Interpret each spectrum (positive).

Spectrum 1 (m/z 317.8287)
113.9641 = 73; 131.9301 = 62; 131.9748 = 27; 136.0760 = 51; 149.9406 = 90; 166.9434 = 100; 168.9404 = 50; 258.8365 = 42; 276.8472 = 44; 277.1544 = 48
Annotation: Likely inorganic or metal-containing ion. Eluted at 6.1 min.

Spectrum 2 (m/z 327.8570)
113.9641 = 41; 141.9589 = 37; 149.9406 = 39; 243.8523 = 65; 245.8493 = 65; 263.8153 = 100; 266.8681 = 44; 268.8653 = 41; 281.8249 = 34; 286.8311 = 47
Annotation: Likely inorganic or metal-containing ion. Eluted at 6.2 min.

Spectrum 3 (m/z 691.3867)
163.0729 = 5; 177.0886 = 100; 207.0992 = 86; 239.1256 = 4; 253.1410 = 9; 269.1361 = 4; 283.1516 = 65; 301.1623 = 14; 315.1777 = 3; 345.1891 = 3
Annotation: Ranked ion formulas (unconfirmed): C32H60NaO14+ (97% of fragment height). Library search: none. Eluted at 6.2 min.

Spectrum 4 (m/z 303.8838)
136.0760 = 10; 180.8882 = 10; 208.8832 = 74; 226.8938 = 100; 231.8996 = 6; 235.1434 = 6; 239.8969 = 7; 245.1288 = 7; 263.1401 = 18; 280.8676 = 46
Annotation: Likely inorganic or metal-containing ion. Eluted at 6.4 min.

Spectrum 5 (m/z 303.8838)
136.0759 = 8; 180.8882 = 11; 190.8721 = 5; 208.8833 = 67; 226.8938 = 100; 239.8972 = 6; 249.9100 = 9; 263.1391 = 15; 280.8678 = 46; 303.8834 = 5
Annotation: Likely inorganic or metal-containing ion. Eluted at 6.3 min.

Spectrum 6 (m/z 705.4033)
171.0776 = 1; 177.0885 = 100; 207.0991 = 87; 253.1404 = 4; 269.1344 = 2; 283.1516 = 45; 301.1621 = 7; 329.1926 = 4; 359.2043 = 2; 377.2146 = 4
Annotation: Ranked ion formulas (unconfirmed): C33H62NaO14+ (96% of fragment height). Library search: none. Eluted at 6.4 min.

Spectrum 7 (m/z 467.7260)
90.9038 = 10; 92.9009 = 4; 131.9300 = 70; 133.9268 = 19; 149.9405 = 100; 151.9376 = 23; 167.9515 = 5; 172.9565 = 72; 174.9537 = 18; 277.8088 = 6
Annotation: Likely inorganic or metal-containing ion. Eluted at 6.4 min.

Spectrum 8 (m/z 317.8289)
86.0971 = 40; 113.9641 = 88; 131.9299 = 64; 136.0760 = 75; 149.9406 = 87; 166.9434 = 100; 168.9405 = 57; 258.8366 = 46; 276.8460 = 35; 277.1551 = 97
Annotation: Likely inorganic or metal-containing ion. Eluted at 6.3 min.

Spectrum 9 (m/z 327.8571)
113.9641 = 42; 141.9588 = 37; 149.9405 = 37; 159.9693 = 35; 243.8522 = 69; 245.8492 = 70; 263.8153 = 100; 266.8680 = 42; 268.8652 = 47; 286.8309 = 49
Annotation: Likely inorganic or metal-containing ion. Eluted at 6.3 min.

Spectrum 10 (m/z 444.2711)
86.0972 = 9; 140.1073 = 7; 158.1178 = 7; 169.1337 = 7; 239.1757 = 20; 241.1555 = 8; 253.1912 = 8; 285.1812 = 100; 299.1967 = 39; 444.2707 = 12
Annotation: Ion C21H38N3O7+, likely [M+H]+ of C21H37N3O7; structure open. Eluted at 6.1 min.
Peaks: 86.0972 C5H12N+; 140.1073 C8H14NO+; 158.1178 C8H16NO2+; 169.1337 C9H17N2O+; 239.1757 C13H23N2O2+; 241.1555 C12H21N2O3+; 253.1912 C14H25N2O2+; 285.1812 C14H25N2O4+; 299.1967 C15H27N2O4+; 444.2707 precursor

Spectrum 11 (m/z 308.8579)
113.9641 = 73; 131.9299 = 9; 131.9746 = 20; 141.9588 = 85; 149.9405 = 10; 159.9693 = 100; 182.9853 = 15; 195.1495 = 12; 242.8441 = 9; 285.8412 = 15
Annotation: Likely inorganic or metal-containing ion. Eluted at 6.2 min.

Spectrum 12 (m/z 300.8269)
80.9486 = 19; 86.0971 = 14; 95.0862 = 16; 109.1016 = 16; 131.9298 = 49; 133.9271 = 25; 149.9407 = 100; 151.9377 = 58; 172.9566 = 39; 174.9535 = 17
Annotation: Likely inorganic or metal-containing ion. Eluted at 6.3 min.

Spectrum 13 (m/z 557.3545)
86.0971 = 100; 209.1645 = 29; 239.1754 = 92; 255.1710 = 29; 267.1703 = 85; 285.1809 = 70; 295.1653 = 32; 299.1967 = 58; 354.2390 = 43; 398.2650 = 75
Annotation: Low-mass fragments fit 86.0971 C5H12N+. Ranked ion formulas (unconfirmed): C27H49N4O8+ (96% of fragment height). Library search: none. Eluted at 6.1 min.

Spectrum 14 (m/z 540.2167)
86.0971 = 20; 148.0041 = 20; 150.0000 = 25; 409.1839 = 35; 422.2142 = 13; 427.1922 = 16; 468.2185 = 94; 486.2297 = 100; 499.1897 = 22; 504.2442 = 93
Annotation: Low-mass fragments fit 86.0971 C5H12N+. No formula scored well. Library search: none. Eluted at 6.1 min.

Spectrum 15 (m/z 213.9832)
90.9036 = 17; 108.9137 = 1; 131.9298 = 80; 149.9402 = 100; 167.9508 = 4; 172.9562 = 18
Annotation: Likely inorganic or metal-containing ion. Eluted at 6.3 min.

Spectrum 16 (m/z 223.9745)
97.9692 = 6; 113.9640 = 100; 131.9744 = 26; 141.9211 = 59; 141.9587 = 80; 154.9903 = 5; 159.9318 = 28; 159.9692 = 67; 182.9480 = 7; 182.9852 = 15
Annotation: Likely inorganic or metal-containing ion. Eluted at 6.3 min.

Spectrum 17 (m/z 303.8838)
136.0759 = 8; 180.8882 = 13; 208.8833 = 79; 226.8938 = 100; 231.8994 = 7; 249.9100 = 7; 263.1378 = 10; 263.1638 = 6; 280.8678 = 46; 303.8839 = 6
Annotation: Likely inorganic or metal-containing ion. Eluted at 6.2 min.

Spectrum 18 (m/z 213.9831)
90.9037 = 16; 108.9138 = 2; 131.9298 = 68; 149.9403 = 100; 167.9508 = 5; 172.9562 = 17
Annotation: Likely inorganic or metal-containing ion. Eluted at 6.0 min.

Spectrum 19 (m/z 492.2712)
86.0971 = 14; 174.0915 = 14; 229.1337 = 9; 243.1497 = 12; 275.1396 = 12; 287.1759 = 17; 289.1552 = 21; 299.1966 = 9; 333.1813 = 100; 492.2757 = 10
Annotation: Ranked ion formulas (unconfirmed): C25H38N3O7+ (92% of fragment height). The first would be C25H37N3O7 as [M+H]+. If C25H38N3O7+: main product ions: 333.1813 C18H25N2O4+, 299.1966 C15H27N2O4+, 289.1552 C16H21N2O3+, 287.1759 C17H23N2O2+, 275.1396 C15H19N2O3+, 243.1497 C15H19N2O+, 229.1337 C14H17N2O+, 174.0915 C11H12NO+, 86.0971 C5H12N+. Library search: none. Eluted at 6.2 min.

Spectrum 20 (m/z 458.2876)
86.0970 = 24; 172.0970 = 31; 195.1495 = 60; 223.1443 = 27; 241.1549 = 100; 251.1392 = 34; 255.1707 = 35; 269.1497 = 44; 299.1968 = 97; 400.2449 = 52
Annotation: Ion C22H40N3O7+, likely [M+H]+ of C22H39N3O7; structure open. A better scan would help confirm this. Eluted at 6.1 min.
Peaks: 86.0970 C5H12N+; 172.0970 C8H14NO3+; 195.1495 C11H19N2O+; 223.1443 C12H19N2O2+; 241.1549 C12H21N2O3+; 251.1392 C13H19N2O3+; 255.1707 C13H23N2O3+; 269.1497 C13H21N2O4+; 299.1968 C15H27N2O4+; 400.2449 C19H34N3O6+

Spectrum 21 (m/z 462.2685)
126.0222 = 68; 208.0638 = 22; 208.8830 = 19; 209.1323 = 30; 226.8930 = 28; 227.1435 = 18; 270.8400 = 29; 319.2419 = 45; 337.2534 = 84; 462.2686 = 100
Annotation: Best ion formula, uncertain: C26H40NO4S+. Eluted at 6.1 min.
Peaks: 126.0222 C2H8NO3S+; 208.0638 C7H14NO4S+; 209.1323 C16H17+; 227.1435 C16H19O+; 319.2419 C24H31+; 337.2534 C24H33O+; 462.2686 precursor

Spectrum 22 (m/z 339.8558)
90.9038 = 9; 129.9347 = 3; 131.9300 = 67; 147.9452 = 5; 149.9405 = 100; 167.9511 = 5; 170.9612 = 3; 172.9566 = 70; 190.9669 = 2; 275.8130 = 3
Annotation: Likely inorganic or metal-containing ion. Eluted at 6.4 min.

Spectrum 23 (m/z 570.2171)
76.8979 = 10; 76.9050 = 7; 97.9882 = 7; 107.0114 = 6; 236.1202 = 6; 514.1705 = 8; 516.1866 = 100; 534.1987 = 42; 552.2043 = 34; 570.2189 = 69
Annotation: Neutral losses: 3 H2O to 516.1866. No formula scored well. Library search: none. Eluted at 6.3 min.

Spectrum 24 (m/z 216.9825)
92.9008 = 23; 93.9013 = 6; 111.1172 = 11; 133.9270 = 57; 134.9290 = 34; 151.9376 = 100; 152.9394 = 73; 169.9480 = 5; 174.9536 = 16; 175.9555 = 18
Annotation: Likely inorganic or metal-containing ion. Eluted at 6.4 min.

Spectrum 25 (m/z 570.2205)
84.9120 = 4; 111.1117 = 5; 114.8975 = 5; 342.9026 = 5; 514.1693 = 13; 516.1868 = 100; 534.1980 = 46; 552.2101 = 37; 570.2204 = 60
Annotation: Neutral losses: H2O to 552.2101, 2 H2O to 534.1980. Ranked ion formulas (unconfirmed): C26H36NO13+ (75% of fragment height). If C26H36NO13+: assigned ions: 552.2101 C26H34NO12+, 534.1980 C26H32NO11+, 516.1868 C26H30NO10+. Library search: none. Eluted at 6.3 min.

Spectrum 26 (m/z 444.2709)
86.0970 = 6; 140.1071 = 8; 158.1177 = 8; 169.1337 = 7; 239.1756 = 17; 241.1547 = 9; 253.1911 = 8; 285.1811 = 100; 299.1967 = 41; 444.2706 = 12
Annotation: Ion C21H38N3O7+, likely [M+H]+ of C21H37N3O7; structure open. Class: Carboxylic acids and derivatives. Eluted at 6.0 min.
Peaks: 86.0970 C5H12N+; 140.1071 C8H14NO+; 158.1177 C8H16NO2+; 169.1337 C9H17N2O+; 239.1756 C13H23N2O2+; 241.1547 C12H21N2O3+; 253.1911 C14H25N2O2+; 285.1811 C14H25N2O4+; 299.1967 C15H27N2O4+; 444.2706 precursor

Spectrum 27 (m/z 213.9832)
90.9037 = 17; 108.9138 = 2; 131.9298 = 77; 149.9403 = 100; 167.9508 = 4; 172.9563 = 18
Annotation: Likely inorganic or metal-containing ion. Eluted at 6.2 min.

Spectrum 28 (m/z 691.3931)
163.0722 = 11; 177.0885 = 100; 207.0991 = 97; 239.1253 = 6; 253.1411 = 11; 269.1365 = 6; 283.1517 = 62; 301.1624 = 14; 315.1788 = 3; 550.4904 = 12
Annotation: Ranked ion formulas (unconfirmed): C38H56N2NaO8+ (84% of fragment height). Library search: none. Eluted at 6.2 min.

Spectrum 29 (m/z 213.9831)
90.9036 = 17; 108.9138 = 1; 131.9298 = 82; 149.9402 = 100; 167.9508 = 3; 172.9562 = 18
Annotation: Likely inorganic or metal-containing ion. Eluted at 6.4 min.

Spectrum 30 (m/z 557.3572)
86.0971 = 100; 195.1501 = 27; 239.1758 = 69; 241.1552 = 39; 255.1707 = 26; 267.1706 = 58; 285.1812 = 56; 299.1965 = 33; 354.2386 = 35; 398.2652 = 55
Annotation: Low-mass fragments fit 86.0971 C5H12N+. No formula scored well. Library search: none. Eluted at 6.1 min.

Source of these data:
Acquired on: Q Exactive
This injection: medium: iron-free medium; method: native ESI with post-column iron addition; run type: medium control; extract: PPL SPE, not acidified
Study: Altermonas Iron Limiting Media Metabolomic Profling
Keywords: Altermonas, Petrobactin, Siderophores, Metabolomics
